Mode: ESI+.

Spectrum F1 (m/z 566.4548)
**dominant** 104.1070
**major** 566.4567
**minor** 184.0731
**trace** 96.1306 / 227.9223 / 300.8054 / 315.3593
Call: Likely the lipid LPC O-22:0 (C30H64NO6P, [M+H]+).
Peaks:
  566.4567 C30H65NO6P+ precursor
  184.0731 C5H15NO4P+
  104.1070 C5H14NO+

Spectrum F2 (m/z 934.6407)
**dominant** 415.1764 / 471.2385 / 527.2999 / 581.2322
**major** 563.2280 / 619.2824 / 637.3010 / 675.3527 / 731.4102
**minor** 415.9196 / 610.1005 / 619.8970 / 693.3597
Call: [M+NH4]+ of C56H84O10; best candidate, uncertain: CC(C)(C)c1cc(CCC(=O)OCC(CO)(COC(=O)CCc2cc(C(C)(C)C)c(O)c(C(C)(C)C)c2)COC(=O)CCc2cc(C(C)(C)C)c(O)c(C(C)(C)C)c2)cc(C(C)(C)C)c1O.
Peaks:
  637.3010 C36H45O10+
  527.2999 C31H43O7+
  471.2385 C27H35O7+
  415.1764 C23H27O7+
Structure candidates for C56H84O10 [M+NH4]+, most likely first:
  68% CC(C)(C)c1cc(CCC(=O)OCC(CO)(COC(=O)CCc2cc(C(C)(C)C)c(O)c(C(C)(C)C)c2)COC(=O)CCc2cc(C(C)(C)C)c(O)c(C(C)(C)C)c2)cc(C(C)(C)C)c1O
  32% none of these

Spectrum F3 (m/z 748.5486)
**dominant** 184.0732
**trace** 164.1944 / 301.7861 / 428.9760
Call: Ion C40H79NO9P+, likely [M+H]+ of C40H78NO9P; structure open. Likely class: Glycerophospholipids.
Peaks:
  184.0732 C5H15NO4P+

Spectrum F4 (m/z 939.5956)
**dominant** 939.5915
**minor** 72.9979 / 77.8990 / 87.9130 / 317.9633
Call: Tentative composition C56H84NaO10+. Another ion of the same compound would help confirm this.

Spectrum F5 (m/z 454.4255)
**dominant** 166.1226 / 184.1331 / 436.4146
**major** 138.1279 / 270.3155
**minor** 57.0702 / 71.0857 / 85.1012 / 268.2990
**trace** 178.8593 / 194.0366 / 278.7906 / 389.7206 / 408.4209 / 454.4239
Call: [M+H]+ of C28H55NO3; a weak lead is 10-(octadecylamino)-10-oxodecanoic acid, CCCCCCCCCCCCCCCCCCNC(=O)CCCCCCCCC(=O)O or something close to it. Likely class: Fatty Acyls.
Peaks:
  454.4239 C28H56NO3+ precursor
  436.4146 C28H54NO2+ loss of H2O
  270.3155 C18H40N+ loss of C10H16O3
  268.2990 C18H38N+ loss of C10H18O3
  184.1331 C10H18NO2+
  166.1226 C10H16NO+
  138.1279 C9H16N+
  85.1012 C6H13+
  71.0857 C5H11+
  57.0702 C4H9+
Structure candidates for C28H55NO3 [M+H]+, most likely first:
  70% 10-(octadecylamino)-10-oxodecanoic acid, CCCCCCCCCCCCCCCCCCNC(=O)CCCCCCCCC(=O)O
  30% none of these

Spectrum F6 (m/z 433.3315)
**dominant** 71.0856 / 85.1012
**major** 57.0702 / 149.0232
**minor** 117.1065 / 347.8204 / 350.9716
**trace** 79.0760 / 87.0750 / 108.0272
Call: Ion C27H45O4+, likely [M+H]+ of C27H44O4; structure open. Likely class: Benzene and substituted derivatives.
Peaks:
  149.0232 C8H5O3+
  85.1012 C6H13+
  71.0856 C5H11+
  57.0702 C4H9+
Structure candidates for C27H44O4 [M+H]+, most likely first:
  14% CC(C)CCCCCCCOC(=O)c1ccccc1C(=O)OCCCCCCC(C)C
  9% 2-O-decyl 1-O-nonyl benzene-1,2-dicarboxylate, CCCCCCCCCCOC(=O)c1ccccc1C(=O)OCCCCCCCCC
  77% none of these

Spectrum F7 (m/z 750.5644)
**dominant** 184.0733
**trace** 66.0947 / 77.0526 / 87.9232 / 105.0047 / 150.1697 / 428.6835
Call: Tentative composition C40H81NO9P+. Likely class: Glycerophospholipids.
Peaks:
  184.0733 C5H15NO4P+

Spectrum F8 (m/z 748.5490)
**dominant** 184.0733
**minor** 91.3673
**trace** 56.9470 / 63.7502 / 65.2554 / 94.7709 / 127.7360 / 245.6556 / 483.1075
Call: Ion C40H79NO9P+, likely [M+H]+ of C40H78NO9P; structure open. Likely class: Glycerophospholipids.
Peaks:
  184.0733 C5H15NO4P+

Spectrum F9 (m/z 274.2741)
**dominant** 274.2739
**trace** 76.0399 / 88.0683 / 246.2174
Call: Tentative composition C16H36NO2+.

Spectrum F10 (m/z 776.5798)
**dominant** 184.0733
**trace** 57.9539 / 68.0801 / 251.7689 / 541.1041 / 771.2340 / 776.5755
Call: Tentatively the lipid PC 34:1;O (C42H82NO9P, [M+H]+).
Peaks:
  776.5755 C42H83NO9P+ precursor
  184.0733 C5H15NO4P+

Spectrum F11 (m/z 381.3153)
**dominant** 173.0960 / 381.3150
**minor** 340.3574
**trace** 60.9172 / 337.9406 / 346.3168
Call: Tentative composition C27H41O+.
Peaks:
  381.3150 C27H41O+ precursor
  173.0960 C12H13O+
Structure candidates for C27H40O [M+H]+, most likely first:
  7% CC(C)CCCC(C)C1CCC2C3CCC4=CC(=O)C=CC4(C)C3=CCC12C
  3% Cc1c2c(c(O)c3c1CCC1(C)C3CCC1C(C)CCCC(C)C)C=CCC2 (in silico)
  3% CC(C)CCCC(C)C1CCC2C3=CC=C4CC(=O)C=CC4(C)C3CCC21C
  87% none of these

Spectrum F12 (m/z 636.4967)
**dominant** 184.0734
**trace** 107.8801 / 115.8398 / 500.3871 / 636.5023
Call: Ion C34H71NO7P+, likely [M+H]+ of C34H70NO7P; structure open. Likely class: Glycerophospholipids.
Peaks:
  636.5023 C34H71NO7P+ precursor
  184.0734 C5H15NO4P+

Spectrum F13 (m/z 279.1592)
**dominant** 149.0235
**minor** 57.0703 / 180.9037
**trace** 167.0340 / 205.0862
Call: Ion C16H23O4+, likely [M+H]+ of C16H22O4; structure open. Likely class: Benzene and substituted derivatives.
Peaks:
  149.0235 C8H5O3+ loss of C8H18O
  57.0703 C4H9+
Structure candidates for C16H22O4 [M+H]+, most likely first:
  47% Dibutyl phthalate, CCCCOC(=O)c1ccccc1C(=O)OCCCC
  11% Octyl hydrogen phthalate, CCCCCCCCOC(=O)c1ccccc1C(=O)O
  7% Butyl isobutyl phthalate, CCCCOC(=O)c1ccccc1C(=O)OCC(C)C
  6% Diisobutyl phthalate, CC(C)COC(=O)c1ccccc1C(=O)OCC(C)C
  29% none of these

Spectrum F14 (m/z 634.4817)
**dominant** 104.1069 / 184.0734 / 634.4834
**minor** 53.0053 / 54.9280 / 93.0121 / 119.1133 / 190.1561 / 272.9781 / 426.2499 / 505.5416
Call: Ion C34H69NO7P+, likely [M+H]+ of C34H68NO7P; structure open. Likely class: Glycerophospholipids.
Peaks:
  634.4834 C34H69NO7P+ precursor
  184.0734 C5H15NO4P+
  104.1069 C5H14NO+

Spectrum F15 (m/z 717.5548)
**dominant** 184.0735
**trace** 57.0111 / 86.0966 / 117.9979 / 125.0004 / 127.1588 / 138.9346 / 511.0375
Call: Tentative composition C39H78N2O7P+.
Peaks:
  184.0735 C5H15NO4P+

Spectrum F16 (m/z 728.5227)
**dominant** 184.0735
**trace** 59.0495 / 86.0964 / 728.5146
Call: Ion C40H75NO8P+, likely [M+H]+ of C40H74NO8P; structure open. Likely class: Glycerophospholipids.
Peaks:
  728.5146 C40H75NO8P+ precursor
  184.0735 C5H15NO4P+

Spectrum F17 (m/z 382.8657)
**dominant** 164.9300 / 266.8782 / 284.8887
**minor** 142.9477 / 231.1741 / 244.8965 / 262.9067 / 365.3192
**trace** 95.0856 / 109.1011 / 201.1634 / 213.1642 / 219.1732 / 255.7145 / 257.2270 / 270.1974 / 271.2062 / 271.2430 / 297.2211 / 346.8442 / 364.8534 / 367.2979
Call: Reads as inorganic or metal-containing ion.

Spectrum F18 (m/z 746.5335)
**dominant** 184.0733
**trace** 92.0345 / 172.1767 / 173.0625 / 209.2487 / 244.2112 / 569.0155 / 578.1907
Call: Likely the lipid PC 32:2;O (C40H76NO9P, [M+H]+).
Peaks:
  184.0733 C5H15NO4P+

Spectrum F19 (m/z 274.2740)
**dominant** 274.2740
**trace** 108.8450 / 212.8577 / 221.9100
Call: Tentative composition C16H36NO2+.

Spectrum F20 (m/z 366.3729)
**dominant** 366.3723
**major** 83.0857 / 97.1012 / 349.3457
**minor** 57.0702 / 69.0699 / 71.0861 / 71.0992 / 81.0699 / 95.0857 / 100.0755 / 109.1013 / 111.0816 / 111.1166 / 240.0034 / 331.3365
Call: Ion C24H48NO+, likely [M+H]+ of C24H47NO; structure open.
Peaks:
  366.3723 C24H48NO+ precursor
  349.3457 C24H45O+ loss of NH3
  331.3365 C24H43+ loss of H2O + NH3
  111.1166 C8H15+
  109.1013 C8H13+
  100.0755 C5H10NO+
  97.1012 C7H13+
  95.0857 C7H11+
  83.0857 C6H11+
  81.0699 C6H9+
  71.0861 C5H11+
  69.0699 C5H9+
  57.0702 C4H9+

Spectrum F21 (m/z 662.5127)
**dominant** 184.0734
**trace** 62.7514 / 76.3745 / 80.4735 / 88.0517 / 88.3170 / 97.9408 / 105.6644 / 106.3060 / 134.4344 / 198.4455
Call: Ion C36H73NO7P+, likely [M+H]+ of C36H72NO7P; structure open. Likely class: Glycerophospholipids.
Peaks:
  184.0734 C5H15NO4P+

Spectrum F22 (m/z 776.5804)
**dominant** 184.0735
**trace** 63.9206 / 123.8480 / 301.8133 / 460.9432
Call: Tentatively the lipid PC 34:1;O (C42H82NO9P, [M+H]+).
Peaks:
  184.0735 C5H15NO4P+

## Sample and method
Organism or sample type: Homo sapiens
Mass spectrometer: Thermo Q Exactive Orbitrap
Strain: 22Rv1
Genotype: THEM6 knockout 2 (CRISPR)
Extract: butanol-methanol 1:1
Material: prostate cancer cells
Run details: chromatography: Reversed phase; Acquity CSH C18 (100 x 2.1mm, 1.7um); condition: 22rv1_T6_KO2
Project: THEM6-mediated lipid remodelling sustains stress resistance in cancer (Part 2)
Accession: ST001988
